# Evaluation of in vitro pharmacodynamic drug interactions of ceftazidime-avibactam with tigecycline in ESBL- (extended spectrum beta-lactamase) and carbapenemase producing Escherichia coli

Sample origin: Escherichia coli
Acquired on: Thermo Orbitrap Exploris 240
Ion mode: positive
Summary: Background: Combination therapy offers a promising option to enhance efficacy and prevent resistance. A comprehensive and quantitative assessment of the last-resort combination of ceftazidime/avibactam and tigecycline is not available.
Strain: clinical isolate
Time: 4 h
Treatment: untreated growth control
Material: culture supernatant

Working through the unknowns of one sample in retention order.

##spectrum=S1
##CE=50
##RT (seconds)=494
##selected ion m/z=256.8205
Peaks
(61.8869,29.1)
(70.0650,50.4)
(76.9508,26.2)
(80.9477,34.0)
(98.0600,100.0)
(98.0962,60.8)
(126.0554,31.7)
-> Reads as inorganic or metal-containing ion. A better scan would help confirm this. Estimated probability 0.78. The spectrum may be mixed.

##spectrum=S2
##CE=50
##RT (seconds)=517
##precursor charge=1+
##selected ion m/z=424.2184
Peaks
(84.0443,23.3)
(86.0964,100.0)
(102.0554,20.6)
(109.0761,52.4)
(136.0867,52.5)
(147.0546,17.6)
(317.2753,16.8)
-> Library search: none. Candidate ion formulas, none certain: C19H30N5O6+ (79% of fragment height). By mass alone: 147.0546 C8H7N2O+, 136.0867 C7H10N3+, 109.0761 C6H9N2+, 86.0964 C5H12N+, 84.0443 C4H6NO+. Commonly read as 86.0964 (leucine or isoleucine immonium), 84.0443 (glutamate or glutamine fragment), though other structures fit. The spectrum may be mixed.

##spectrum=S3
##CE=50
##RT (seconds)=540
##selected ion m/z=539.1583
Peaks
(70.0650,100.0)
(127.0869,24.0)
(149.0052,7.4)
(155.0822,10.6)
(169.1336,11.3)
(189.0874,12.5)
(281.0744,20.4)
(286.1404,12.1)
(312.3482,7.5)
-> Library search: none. No formula scored well. By mass alone: 169.1336 C9H17N2O+, 127.0869 C6H11N2O+, 70.0650 C4H8N+. Commonly read as 70.0650 (proline immonium), though other structures fit.

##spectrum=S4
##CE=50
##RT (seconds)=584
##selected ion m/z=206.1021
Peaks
(56.0496,37.6) <C3H6N+>
(58.0651,19.7) <C3H8N+>
(62.0604,25.3) <C2H8NO+>
(73.0286,18.5) <C3H5O2+>
(74.0601,73.6) <C3H8NO+>
(80.0491,17.0) <C5H6N+>
(86.0600,100.0) <C4H8NO+>
(97.0283,36.2) <C5H5O2+>
(128.0704,20.2) <C6H10NO2+ (C2H6O3 lost)>
(188.0917,21.3) <C8H14NO4+ (H2O lost)>
(206.1035,31.5) <C8H16NO5+ precursor>
-> Ion C8H16NO5+, likely [M+H]+ of C8H15NO5; structure open. A better scan would help confirm this. Estimated probability 0.72.
Candidates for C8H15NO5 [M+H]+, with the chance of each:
- CNC1C2OCC(CO)(O2)C(O)C1O: 6%
- CC(=O)N(C)C1C(O)OC(CO)C1O (in silico): 6%
- not listed: 88%

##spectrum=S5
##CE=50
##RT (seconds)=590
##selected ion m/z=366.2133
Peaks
(70.0652,61.1) <C4H8N+>
(72.0809,36.1) <C4H10N+>
(89.0242,26.2) <C3H5O3+>
(110.0717,100.0) <C5H8N3+>
(120.8321,25.5)
(129.0414,25.5)
-> Best ion formula, uncertain: C17H28N5O4+. Estimated probability 0.63.
Candidates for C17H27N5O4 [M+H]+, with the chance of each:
- COC(=O)C(NC(=O)C1CCCN1C(=O)C(N)Cc1cnc[nH]1)C(C)C (in silico): 9%
- CC(C)CC(NC(=O)C1CCCN1C(=O)C(N)Cc1cnc[nH]1)C(=O)O: 6%
- not listed: 85%

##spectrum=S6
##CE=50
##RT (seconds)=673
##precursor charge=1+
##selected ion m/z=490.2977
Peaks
(70.0652,95.3) <C4H8N+>
(74.0596,31.5) <C3H8NO+>
(83.9783,26.1)
(84.0444,34.9) <C4H6NO+>
(84.0806,37.0) <C5H10N+>
(86.0966,100.0) <C5H12N+>
(101.0710,28.7) <C4H9N2O+>
(187.1441,74.2) <C9H19N2O2+>
(430.1990,27.1)
(490.3040,33.9)
-> Best ion formula, uncertain: C20H40N7O7+. This ion alone may not settle the call. Estimated probability 0.83.

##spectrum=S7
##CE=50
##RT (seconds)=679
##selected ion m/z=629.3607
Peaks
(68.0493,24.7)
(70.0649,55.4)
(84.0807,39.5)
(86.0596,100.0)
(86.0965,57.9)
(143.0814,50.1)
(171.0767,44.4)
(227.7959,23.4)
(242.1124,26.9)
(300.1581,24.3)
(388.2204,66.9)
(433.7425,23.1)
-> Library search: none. No formula scored well. By mass alone: 171.0767 C7H11N2O3+, 143.0814 C6H11N2O2+, 86.0965 C5H12N+, 86.0596 C4H8NO+, 84.0807 C5H10N+, 70.0649 C4H8N+, 68.0493 C4H6N+. Commonly read as 86.0965 (leucine or isoleucine immonium), 84.0807 (lysine or pipecolate immonium), 70.0649 (proline immonium), though other structures fit.

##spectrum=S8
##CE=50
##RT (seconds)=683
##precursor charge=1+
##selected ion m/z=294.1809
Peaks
(53.1270,4.7)
(84.0806,100.0) <C5H10N+>
(120.0805,9.9) <C8H10N+>
(129.1022,11.0) <C6H13N2O+>
(163.7564,3.9)
(228.4177,37.1)
-> Ion C15H24N3O3+, likely [M+H]+ of C15H23N3O3; structure open. Estimated probability 0.99.
Candidates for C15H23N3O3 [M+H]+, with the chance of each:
- Lysylphenylalanine, NCCCCC(N)C(=O)NC(Cc1ccccc1)C(=O)O: 53%
- phenylalanyllysine, NCCCCC(NC(=O)C(N)Cc1ccccc1)C(=O)O: 6%
- not listed: 41%

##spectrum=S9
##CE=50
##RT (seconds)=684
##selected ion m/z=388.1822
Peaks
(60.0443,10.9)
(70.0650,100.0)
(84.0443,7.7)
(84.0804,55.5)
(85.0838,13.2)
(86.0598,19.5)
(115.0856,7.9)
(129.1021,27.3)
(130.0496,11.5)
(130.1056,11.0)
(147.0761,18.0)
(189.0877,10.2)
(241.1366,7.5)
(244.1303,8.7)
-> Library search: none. No formula scored well. By mass alone: 147.0761 C5H11N2O3+, 130.0496 C5H8NO3+, 129.1021 C6H13N2O+, 86.0598 C4H8NO+, 84.0804 C5H10N+, 84.0443 C4H6NO+, 70.0650 C4H8N+, 60.0443 C2H6NO+. Commonly read as 84.0804 (lysine or pipecolate immonium), 70.0650 (proline immonium), though other structures fit.

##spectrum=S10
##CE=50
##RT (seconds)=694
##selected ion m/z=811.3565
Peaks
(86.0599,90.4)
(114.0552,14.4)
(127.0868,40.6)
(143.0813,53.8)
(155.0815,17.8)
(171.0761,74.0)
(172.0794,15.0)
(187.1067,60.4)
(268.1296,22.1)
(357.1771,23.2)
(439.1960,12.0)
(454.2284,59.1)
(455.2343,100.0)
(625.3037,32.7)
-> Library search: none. No formula scored well. By mass alone: 171.0761 C7H11N2O3+, 155.0815 C7H11N2O2+, 143.0813 C6H11N2O2+, 127.0868 C6H11N2O+, 114.0552 C5H8NO2+, 86.0599 C4H8NO+.

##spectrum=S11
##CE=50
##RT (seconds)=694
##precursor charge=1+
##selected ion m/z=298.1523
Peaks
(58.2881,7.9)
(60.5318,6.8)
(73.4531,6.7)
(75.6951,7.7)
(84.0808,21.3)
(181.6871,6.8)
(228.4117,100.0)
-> Ion formula C12H25KN3O3+; adduct and structure open. This ion alone may not settle the call. Much of the strong signal is not assigned to this ion.

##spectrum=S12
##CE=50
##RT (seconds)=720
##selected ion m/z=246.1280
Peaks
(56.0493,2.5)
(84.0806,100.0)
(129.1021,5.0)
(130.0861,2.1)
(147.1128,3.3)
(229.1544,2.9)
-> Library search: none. Candidate ion formulas, none certain: C18H16N+ (61% of fragment height). By mass alone: 84.0806 C5H10N+. Commonly read as 84.0806 (lysine or pipecolate immonium), though other structures fit. The spectrum may be mixed.

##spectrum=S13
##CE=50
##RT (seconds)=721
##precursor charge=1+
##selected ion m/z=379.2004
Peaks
(73.9444,24.5)
(84.0807,100.0) <C5H10N+>
(101.0708,22.7) <C4H9N2O+>
(130.0863,39.9) <C6H12NO2+>
(147.1133,36.9) <C6H15N2O2+>
(157.0965,51.6) <C7H13N2O2+>
(205.1018,34.8)
-> Best ion formula, uncertain: C15H31N4O5S+. Estimated probability 0.54.
Candidates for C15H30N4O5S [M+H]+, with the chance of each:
- Thr-Met-Lys, CSCCC(NC(=O)C(N)C(C)O)C(=O)NC(CCCCN)C(=O)O: 11%
- Met-Thr-Lys, CSCCC(N)C(=O)NC(C(=O)NC(CCCCN)C(=O)O)C(C)O: 4%
- not listed: 85%

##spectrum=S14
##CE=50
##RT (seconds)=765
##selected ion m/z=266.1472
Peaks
(60.0698,4.9)
(67.0543,5.8) <C5H7+>
(70.0649,4.7) <C4H8N+>
(82.0525,10.5)
(83.0604,9.5) <C4H7N2+>
(84.0808,34.1) <C5H10N+>
(110.0710,100.0) <C5H8N3+>
(129.1023,12.9) <C6H13N2O+>
(156.1908,4.6)
(162.1308,5.5)
(169.0952,8.5) <C6H14N2NaO2+ (C5H7NO lost)>
(176.1194,6.1)
(248.1535,5.6)
(249.1351,26.2)
-> Ion C11H21N3NaO3+, likely [M+Na]+ of C11H21N3O3; structure open. This ion alone may not settle the call. Estimated probability 0.84. The spectrum may be mixed.

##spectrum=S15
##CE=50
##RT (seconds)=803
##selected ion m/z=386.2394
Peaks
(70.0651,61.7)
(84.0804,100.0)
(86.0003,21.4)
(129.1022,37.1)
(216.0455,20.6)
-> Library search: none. No formula scored well. By mass alone: 129.1022 C6H13N2O+, 84.0804 C5H10N+, 70.0651 C4H8N+. Commonly read as 84.0804 (lysine or pipecolate immonium), 70.0651 (proline immonium), though other structures fit. The spectrum may be mixed.

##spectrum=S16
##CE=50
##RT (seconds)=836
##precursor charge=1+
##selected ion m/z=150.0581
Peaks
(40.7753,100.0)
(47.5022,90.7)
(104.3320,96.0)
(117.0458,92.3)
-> Ion formula C5H12NO2S+; adduct and structure open. A better scan would help confirm this. Much of the strong signal is not assigned to this ion.

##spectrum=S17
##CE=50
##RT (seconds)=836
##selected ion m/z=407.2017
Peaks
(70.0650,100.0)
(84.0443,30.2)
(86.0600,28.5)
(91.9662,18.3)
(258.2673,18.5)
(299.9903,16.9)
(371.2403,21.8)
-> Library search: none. Candidate ion formulas, none certain: C17H31N2O9+ (55% of fragment height). By mass alone: 86.0600 C4H8NO+, 84.0443 C4H6NO+, 70.0650 C4H8N+. Commonly read as 84.0443 (glutamate or glutamine fragment), 70.0650 (proline immonium), though other structures fit.

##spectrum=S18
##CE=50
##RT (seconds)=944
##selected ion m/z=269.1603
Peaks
(54.0521,14.7)
(61.0520,16.3)
(84.0808,29.3) <C5H10N+>
(110.0712,100.0) <C5H8N3+>
(156.0769,39.5) <C6H10N3O2+>
-> Ion C12H21N4O3+, likely [M+H]+ of C12H20N4O3; structure open. Estimated probability 0.74.

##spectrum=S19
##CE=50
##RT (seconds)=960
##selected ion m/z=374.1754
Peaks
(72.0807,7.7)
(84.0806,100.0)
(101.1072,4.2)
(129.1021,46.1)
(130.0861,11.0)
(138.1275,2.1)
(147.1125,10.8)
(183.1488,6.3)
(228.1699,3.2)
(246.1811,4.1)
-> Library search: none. No formula scored well. By mass alone: 147.1125 C6H15N2O2+, 130.0861 C6H12NO2+, 129.1021 C6H13N2O+, 84.0806 C5H10N+, 72.0807 C4H10N+. Commonly read as 84.0806 (lysine or pipecolate immonium), though other structures fit. The spectrum may be mixed.

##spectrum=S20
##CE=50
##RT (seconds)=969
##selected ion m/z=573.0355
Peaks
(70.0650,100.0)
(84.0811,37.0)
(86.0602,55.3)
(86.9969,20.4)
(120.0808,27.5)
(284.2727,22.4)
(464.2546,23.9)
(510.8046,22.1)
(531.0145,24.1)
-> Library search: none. No formula scored well. By mass alone: 120.0808 C8H10N+, 86.0602 C4H8NO+, 84.0811 C5H10N+, 70.0650 C4H8N+. Commonly read as 120.0808 (phenylalanine immonium), 84.0811 (lysine or pipecolate immonium), 70.0650 (proline immonium), though other structures fit. The spectrum may be mixed.

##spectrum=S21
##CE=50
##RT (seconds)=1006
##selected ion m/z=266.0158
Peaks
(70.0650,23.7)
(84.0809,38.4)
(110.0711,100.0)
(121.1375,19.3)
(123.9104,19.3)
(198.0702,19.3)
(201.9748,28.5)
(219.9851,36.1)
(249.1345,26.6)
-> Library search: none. No formula scored well. By mass alone: 110.0711 C5H8N3+. Commonly read as 110.0711 (histidine immonium), though other structures fit. The spectrum may be mixed.

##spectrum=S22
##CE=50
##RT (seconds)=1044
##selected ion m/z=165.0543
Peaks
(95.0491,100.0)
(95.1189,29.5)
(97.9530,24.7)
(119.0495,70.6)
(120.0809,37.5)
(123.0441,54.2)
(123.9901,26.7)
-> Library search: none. No formula scored well. Neutral losses: C2H2O to 123.0441, CH2O2 to 119.0495. By mass alone: 123.0441 C7H7O2+, 95.0491 C6H7O+.

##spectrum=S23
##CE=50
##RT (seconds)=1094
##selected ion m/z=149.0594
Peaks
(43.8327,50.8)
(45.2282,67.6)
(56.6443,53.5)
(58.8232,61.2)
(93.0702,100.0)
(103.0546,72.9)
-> Ion C9H9O2+, likely [M+H]+ of C9H8O2; structure open. Much of the strong signal is not assigned to this ion.

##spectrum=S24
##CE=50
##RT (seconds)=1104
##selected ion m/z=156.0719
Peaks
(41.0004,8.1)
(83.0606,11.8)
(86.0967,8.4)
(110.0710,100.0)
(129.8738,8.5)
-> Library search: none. No formula scored well. By mass alone: 83.0606 C4H7N2+. The spectrum may be mixed.

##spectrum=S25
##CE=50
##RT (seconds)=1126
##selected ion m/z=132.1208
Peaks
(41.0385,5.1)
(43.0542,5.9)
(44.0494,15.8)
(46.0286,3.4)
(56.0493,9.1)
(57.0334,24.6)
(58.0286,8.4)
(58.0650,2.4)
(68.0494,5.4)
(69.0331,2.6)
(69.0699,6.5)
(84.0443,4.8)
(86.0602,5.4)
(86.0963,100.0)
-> Ion C6H15N2O+, likely [M+H]+ of C6H14N2O; structure open. What was isolated is the M+1 isotope of that ion. Estimated probability 0.73. The spectrum may be mixed.
